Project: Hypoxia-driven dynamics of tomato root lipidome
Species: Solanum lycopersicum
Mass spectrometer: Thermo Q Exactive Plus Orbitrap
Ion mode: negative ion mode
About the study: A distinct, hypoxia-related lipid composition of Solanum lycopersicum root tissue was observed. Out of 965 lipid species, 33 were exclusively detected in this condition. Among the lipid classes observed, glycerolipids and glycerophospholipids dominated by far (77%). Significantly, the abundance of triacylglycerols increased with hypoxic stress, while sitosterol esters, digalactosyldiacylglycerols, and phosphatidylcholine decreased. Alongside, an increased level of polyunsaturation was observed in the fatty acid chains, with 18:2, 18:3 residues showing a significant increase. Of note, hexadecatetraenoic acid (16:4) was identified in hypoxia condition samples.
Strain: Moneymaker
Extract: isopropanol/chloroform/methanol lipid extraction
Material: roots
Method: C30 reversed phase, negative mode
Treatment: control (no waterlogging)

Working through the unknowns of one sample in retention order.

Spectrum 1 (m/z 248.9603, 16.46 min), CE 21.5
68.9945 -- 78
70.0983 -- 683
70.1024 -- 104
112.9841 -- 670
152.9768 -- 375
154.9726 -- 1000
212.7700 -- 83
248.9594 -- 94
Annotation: Likely inorganic or metal-containing ion. Estimated probability 0.80.

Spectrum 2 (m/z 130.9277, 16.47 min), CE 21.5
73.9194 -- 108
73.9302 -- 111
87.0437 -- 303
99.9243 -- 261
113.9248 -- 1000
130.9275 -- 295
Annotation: Likely inorganic or metal-containing ion. Estimated probability 0.80. The spectrum may be mixed.

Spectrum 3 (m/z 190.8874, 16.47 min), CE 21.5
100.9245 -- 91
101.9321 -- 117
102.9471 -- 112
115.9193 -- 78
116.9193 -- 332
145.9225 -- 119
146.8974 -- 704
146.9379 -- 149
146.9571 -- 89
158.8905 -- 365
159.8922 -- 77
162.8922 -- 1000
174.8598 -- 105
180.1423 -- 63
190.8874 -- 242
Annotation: Likely inorganic or metal-containing ion. Estimated probability 0.80. The spectrum may be mixed.
